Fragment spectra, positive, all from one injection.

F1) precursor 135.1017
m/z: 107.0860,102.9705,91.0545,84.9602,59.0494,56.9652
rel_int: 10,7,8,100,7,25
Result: Tentative composition C6H15O3+. Much of the strong signal is not assigned to this ion. The spectrum may be mixed. Eluted at 4.1 min. Collision energy 35.

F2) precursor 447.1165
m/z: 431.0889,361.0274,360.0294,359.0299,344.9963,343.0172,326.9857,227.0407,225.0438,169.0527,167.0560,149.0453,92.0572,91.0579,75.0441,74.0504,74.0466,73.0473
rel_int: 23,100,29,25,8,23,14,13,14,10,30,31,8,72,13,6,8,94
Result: Fragments with one fitting formula: 149.0453 C5H9O5+, 75.0441 C3H7O2+. Eluted at 4.2 min. Collision energy 35.

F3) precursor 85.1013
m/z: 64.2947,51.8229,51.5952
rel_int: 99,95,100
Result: Tentative composition C6H13+. This scan alone may not settle the call. Much of the strong signal is not assigned to this ion. The spectrum may be mixed. Eluted at 4.2 min. Collision energy 35.

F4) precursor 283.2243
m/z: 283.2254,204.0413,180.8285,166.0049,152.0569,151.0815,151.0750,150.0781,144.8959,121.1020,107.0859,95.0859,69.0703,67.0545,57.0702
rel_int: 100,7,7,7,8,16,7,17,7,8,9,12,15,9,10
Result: Composition C15H32NaO3+; not identified further. Another ion of the same compound would help confirm this. Eluted at 4.2 min. Collision energy 35.

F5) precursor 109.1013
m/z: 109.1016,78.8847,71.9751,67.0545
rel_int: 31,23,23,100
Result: Tentative composition C8H13+. May be an in-source fragment. Estimated probability 0.90. Eluted at 4.2 min. Collision energy 35.
Peak formulas, by exact mass: 67.0545 = C5H7+ (loss of C3H6); 109.1016 = precursor

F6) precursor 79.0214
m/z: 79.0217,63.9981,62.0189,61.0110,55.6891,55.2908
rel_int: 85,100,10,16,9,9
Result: C2H6OS, seen as [M+H]+; assigned to Dimethyl sulfoxide, C[S+](C)[O-]. Estimated probability 0.90. Eluted at 4.2 min. Collision energy 35.
Structure candidates for C2H6OS [M+H]+, most likely first: Dimethyl sulfoxide, C[S+](C)[O-], p=0.90; not listed, p=0.10
Peak formulas, by exact mass: 61.0110 = C2H5S+ (loss of H2O); 79.0217 = precursor

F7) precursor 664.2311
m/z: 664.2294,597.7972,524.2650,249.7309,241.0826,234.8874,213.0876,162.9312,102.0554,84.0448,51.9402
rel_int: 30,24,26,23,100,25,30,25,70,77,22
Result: Ion C25H38N5O16+, likely [M+H]+ of C25H37N5O16; structure open. Estimated probability 0.72. Eluted at 4.2 min. Collision energy 35.
Structure candidates for C25H37N5O16 [M+H]+, most likely first: NC(CCC(=O)O)C(=O)NC(CCC(=O)NC(CCC(=O)NC(CCC(=O)NC(CCC(=O)O)C(=O)O)C(=O)O)C(=O)O)C(=O)O, p=0.09; NC(CCC(=O)NC(CCC(=O)O)C(=O)NC(CCC(=O)NC(CCC(=O)NC(CCC(=O)O)C(=O)O)C(=O)O)C(=O)O)C(=O)O, p=0.08; NC(CCC(=O)NC(CCC(=O)NC(CCC(=O)O)C(=O)NC(CCC(=O)NC(CCC(=O)O)C(=O)O)C(=O)O)C(=O)O)C(=O)O, p=0.07; NC(CCC(=O)NC(CCC(=O)NC(CCC(=O)NC(CCC(=O)O)C(=O)NC(CCC(=O)O)C(=O)O)C(=O)O)C(=O)O)C(=O)O, p=0.06; NC(CCC(=O)O)C(=O)NC(CCC(=O)O)C(=O)NC(CCC(=O)O)C(=O)NC(CCC(=O)O)C(=O)NC(CCC(=O)O)C(=O)O (in silico), p=0.06; not listed, p=0.64
Peak formulas, by exact mass: 84.0448 = C4H6NO+; 102.0554 = C4H8NO2+; 213.0876 = C9H13N2O4+; 241.0826 = C10H13N2O5+; 664.2294 = precursor

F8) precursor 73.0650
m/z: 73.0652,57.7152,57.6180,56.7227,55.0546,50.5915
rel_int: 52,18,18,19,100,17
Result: Ion C4H9O+, likely [M+H]+ of C4H8O; structure open. This scan alone may not settle the call. Estimated probability 0.88. Eluted at 4.2 min. Collision energy 35.
Structure candidates for C4H8O [M+H]+, most likely first: Butanone, CCC(C)=O, p=0.42; 2-methylpropanal, CC(C)C=O, p=0.10; not listed, p=0.48
Peak formulas, by exact mass: 55.0546 = C4H7+ (loss of H2O); 73.0652 = precursor

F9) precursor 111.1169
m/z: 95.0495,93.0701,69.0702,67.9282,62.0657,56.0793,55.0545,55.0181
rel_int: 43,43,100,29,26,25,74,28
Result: Composition C8H15+; not identified further. Eluted at 4.2 min. Collision energy 35.

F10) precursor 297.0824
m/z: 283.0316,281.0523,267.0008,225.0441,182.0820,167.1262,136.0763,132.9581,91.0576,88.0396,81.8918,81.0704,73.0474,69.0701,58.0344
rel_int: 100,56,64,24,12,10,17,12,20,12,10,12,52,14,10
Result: Fragments with one fitting formula: 88.0396 C3H6NO2+, 81.0704 C6H9+, 69.0701 C5H9+. The spectrum may be mixed. Eluted at 4.3 min. Collision energy 35.

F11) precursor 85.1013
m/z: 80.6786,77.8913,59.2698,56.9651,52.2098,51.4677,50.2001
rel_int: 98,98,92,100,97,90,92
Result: Composition C6H13+; not identified further. This scan alone may not settle the call. Much of the strong signal is not assigned to this ion. The spectrum may be mixed. Eluted at 4.3 min. Collision energy 35.

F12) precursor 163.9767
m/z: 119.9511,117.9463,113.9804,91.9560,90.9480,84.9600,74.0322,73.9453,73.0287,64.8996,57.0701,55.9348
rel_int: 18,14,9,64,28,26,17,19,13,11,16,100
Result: Likely inorganic or metal-containing ion. Estimated probability 0.80. Eluted at 4.3 min. Collision energy 35.

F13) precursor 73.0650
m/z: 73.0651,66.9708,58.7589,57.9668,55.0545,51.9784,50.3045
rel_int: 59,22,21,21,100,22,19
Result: Composition C4H9O+; not identified further. Eluted at 4.3 min. Collision energy 35.

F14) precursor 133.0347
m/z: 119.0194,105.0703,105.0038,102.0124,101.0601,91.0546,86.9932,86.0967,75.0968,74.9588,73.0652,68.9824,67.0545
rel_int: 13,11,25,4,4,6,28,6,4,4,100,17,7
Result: Probably not a sample metabolite as such: magnesium adduct ion, MgC3H9O4+. Estimated probability 0.97. The spectrum may be mixed. Eluted at 4.3 min. Collision energy 35.

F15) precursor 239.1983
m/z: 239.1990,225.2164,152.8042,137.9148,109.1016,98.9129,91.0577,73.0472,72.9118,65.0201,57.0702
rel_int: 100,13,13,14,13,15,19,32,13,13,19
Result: Likely siloxane background ion. This scan alone may not settle the call. Estimated probability 0.93. Eluted at 4.3 min. Collision energy 35.

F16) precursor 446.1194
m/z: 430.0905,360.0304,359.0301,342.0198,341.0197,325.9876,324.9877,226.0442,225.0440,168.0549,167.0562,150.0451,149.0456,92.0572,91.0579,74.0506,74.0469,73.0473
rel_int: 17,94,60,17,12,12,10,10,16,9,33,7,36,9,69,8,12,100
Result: Likely siloxane background ion. Estimated probability 0.95. Eluted at 4.3 min. Collision energy 35.

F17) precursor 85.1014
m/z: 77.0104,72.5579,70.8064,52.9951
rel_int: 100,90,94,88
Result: Tentative composition C6H13+. This scan alone may not settle the call. Much of the strong signal is not assigned to this ion. The spectrum may be mixed. Eluted at 4.3 min. Collision energy 35.

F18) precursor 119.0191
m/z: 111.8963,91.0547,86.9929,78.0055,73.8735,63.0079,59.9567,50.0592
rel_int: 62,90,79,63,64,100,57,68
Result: Probably not a sample metabolite as such: magnesium adduct ion, MgC2H7O4+. This scan alone may not settle the call. Estimated probability 0.72. Eluted at 4.4 min. Collision energy 35.

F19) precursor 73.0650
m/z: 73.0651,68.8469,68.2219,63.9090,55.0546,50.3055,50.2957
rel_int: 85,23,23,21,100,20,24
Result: Composition C4H9O+; not identified further. This scan alone may not settle the call. Eluted at 4.4 min. Collision energy 35.

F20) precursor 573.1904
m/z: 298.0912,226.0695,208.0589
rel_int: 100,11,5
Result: Ion C22H34N2NaO14+, likely [2M+Na]+ of C11H17NO7; structure open. Another ion of the same compound would help confirm this. Estimated probability 0.85. Eluted at 4.4 min. Collision energy 35.
Peak formulas, by exact mass: 208.0589 = C8H11NNaO4+; 226.0695 = C8H13NNaO5+; 298.0912 = C11H17NNaO7+

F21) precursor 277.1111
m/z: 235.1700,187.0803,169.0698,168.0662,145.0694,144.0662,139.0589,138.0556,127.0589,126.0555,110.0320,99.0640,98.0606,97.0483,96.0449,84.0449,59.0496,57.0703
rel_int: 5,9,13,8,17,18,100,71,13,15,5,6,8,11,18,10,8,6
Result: Composition C11H18NO7+; not identified further. The selected precursor is its M+1 isotope peak. Eluted at 4.4 min. Collision energy 35.

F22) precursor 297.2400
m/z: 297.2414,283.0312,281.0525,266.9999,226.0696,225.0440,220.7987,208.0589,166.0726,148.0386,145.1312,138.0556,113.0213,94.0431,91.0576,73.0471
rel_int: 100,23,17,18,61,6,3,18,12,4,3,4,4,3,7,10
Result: Probably not a sample metabolite as such: magnesium adduct ion, MgC18H34Na+. Estimated probability 0.72. Eluted at 4.4 min. Collision energy 35.

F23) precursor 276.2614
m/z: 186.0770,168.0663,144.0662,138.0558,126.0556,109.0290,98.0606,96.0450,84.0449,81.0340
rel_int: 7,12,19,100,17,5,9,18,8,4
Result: Composition C16H35O3+; not identified further. The selected precursor is its M+1 isotope peak. The spectrum may be mixed. Eluted at 4.4 min. Collision energy 35.

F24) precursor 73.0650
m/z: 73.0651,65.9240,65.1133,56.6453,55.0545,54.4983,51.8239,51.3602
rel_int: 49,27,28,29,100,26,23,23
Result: Composition C4H9O+; not identified further. This scan alone may not settle the call. Much of the strong signal is not assigned to this ion. Eluted at 4.5 min. Collision energy 35.

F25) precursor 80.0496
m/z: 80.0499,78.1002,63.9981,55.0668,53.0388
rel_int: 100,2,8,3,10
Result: Composition C5H6N+; not identified further. Eluted at 4.5 min. Collision energy 35.

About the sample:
Source: Vibrio cholerae
Instrument: Thermo Fusion Orbitrap
Run details: method: rp pos; strain: N16961 background; material: bacterial cells
Study: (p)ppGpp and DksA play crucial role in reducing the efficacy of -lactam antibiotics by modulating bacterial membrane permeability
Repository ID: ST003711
